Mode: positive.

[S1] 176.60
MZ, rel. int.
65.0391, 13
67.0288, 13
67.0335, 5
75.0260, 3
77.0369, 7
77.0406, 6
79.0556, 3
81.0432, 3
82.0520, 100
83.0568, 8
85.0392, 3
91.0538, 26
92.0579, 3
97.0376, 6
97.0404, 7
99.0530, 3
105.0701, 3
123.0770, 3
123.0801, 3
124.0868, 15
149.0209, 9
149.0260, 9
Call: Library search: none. Formula: undetermined. Observed at 21.6 min.

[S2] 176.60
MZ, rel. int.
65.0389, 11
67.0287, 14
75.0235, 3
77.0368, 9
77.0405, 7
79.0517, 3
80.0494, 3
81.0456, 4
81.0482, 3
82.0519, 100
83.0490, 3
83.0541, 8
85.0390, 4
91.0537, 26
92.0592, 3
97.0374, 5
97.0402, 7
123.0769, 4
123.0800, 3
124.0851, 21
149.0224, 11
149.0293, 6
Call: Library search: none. Formula: undetermined. Observed at 21.9 min.

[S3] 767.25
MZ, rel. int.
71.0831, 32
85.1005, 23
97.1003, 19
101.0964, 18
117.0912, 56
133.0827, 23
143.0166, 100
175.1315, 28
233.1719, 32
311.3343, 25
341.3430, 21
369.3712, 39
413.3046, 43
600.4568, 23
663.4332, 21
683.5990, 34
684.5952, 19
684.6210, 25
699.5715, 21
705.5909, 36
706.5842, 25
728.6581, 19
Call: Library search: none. Formula: undetermined. Fragments with one fitting formula: 117.0912 C6H13O2+, 101.0964 C6H13O+. Observed at 21.7 min.

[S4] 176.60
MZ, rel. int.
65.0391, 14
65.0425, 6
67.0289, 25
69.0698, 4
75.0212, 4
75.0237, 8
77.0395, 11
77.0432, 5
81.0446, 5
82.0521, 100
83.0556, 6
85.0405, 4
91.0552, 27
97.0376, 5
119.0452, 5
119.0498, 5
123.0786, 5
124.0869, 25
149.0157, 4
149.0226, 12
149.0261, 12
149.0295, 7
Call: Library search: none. Formula: undetermined. Observed at 21.9 min.

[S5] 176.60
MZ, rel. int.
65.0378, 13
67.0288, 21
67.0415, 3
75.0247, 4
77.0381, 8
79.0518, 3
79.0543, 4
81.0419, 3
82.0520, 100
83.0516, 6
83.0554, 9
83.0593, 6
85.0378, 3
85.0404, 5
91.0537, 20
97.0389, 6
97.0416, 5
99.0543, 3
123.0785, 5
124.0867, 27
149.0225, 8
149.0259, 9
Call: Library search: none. Formula: undetermined. Observed at 21.6 min.

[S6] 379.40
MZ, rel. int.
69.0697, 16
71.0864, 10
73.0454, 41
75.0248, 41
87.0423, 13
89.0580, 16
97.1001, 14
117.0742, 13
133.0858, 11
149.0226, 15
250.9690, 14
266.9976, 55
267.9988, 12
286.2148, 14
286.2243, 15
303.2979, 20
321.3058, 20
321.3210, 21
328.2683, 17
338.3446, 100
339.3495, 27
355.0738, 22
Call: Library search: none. Formula: undetermined. Fragments with one fitting formula: 133.0858 C6H13O3+, 69.0697 C5H9+. Observed at 21.8 min.

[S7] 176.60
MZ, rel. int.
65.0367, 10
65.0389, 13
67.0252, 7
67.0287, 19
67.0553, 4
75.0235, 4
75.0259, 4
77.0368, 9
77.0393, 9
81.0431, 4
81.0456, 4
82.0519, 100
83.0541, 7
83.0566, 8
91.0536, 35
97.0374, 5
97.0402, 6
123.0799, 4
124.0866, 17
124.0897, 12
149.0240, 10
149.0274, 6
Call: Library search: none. Formula: undetermined. Observed at 22.0 min.

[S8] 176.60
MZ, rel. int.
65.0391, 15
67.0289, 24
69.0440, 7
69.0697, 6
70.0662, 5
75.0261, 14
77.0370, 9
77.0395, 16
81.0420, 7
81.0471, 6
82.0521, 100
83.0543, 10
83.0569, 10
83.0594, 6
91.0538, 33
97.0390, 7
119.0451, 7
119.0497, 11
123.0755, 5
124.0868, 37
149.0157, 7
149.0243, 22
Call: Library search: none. Formula: undetermined. Observed at 21.8 min.

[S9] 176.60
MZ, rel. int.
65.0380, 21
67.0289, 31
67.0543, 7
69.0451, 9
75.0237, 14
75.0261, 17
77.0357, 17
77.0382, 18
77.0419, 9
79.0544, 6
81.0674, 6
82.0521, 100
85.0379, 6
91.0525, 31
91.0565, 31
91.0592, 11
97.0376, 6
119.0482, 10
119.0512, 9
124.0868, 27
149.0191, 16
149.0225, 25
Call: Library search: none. Formula: undetermined. Observed at 21.6 min.

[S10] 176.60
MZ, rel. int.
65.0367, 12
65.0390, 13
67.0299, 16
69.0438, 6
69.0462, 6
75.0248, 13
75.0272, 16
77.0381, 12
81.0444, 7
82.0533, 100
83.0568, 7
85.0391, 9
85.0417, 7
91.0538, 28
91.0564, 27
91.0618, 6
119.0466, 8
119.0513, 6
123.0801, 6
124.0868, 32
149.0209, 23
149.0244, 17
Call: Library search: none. Formula: undetermined. Observed at 21.8 min.

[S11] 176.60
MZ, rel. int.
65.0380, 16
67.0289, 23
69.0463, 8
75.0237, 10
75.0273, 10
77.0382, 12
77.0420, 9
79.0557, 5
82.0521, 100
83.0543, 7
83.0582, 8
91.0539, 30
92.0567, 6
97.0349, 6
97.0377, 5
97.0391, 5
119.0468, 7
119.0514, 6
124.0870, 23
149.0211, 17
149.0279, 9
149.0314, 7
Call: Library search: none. Formula: undetermined. Observed at 21.7 min.

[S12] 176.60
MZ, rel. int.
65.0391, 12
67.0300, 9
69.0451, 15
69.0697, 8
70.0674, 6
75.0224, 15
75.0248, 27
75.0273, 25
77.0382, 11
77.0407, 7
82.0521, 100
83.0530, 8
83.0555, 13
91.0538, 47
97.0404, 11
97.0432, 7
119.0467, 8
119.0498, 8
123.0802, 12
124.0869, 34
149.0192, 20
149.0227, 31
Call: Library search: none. Formula: undetermined. Observed at 22.0 min.

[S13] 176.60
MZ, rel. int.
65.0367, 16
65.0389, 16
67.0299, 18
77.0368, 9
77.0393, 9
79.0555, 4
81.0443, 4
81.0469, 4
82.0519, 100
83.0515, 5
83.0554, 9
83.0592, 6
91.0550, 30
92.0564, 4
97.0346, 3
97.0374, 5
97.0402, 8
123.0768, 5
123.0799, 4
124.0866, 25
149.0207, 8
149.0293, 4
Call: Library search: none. Formula: undetermined. Observed at 22.0 min.

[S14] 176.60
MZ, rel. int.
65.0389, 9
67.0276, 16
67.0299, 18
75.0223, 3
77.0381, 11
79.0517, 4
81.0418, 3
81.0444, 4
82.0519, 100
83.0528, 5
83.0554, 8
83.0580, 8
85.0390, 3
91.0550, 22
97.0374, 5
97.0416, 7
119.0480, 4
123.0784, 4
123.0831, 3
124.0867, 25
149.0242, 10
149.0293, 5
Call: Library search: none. Formula: undetermined. Observed at 21.9 min.

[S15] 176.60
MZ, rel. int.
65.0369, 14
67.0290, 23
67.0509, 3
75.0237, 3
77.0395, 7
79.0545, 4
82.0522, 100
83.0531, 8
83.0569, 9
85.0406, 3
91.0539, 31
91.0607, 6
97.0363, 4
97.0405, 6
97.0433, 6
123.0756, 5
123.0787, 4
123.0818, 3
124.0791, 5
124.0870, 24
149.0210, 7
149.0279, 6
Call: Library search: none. Formula: undetermined. Observed at 21.7 min.

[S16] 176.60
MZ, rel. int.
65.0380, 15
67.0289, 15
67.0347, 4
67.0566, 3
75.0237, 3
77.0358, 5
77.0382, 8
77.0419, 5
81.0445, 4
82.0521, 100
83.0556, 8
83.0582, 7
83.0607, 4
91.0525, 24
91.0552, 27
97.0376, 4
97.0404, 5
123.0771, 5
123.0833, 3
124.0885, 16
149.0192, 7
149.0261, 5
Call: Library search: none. Formula: undetermined. Observed at 21.9 min.

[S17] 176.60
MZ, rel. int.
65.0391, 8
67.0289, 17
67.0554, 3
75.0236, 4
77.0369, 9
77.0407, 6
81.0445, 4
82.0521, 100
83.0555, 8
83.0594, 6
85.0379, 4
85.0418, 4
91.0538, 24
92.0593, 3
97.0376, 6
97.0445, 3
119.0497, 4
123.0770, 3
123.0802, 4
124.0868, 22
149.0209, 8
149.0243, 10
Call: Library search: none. Formula: undetermined. Observed at 22.0 min.

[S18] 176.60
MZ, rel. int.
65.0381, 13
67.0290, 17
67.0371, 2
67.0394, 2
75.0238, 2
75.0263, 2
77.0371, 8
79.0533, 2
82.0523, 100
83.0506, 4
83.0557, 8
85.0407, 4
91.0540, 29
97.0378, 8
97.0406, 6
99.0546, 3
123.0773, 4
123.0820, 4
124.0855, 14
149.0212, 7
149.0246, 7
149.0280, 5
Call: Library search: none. Formula: undetermined. Observed at 21.7 min.

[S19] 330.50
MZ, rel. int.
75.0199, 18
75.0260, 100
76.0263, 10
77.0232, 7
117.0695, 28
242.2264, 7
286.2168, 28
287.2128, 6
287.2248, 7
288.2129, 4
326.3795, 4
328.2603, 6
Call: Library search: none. Formula: undetermined. Fragments with one fitting formula: 117.0695 C9H9+, 77.0232 C2H5O3+. Observed at 21.8 min.

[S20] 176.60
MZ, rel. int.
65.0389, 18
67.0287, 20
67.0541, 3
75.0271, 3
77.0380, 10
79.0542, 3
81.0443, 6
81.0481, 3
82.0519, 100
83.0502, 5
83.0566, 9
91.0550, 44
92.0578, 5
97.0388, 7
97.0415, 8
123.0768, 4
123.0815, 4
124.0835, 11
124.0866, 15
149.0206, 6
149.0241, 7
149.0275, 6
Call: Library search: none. Formula: undetermined. Observed at 21.5 min.

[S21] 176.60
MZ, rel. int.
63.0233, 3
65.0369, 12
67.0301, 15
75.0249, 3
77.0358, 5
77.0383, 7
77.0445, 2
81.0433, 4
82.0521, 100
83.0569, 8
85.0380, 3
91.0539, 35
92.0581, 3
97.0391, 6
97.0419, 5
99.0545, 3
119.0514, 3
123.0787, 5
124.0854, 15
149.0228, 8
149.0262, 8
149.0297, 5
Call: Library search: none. Formula: undetermined. Observed at 21.7 min.

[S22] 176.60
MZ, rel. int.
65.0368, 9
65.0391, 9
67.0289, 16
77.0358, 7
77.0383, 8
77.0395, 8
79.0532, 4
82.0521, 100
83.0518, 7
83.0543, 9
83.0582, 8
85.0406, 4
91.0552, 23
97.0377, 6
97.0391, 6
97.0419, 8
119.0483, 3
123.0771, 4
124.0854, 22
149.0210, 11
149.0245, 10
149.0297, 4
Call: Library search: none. Formula: undetermined. Observed at 21.7 min.

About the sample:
Run type: blank
Method: in-house method, reversed-phase LC-HRMS
MassIVE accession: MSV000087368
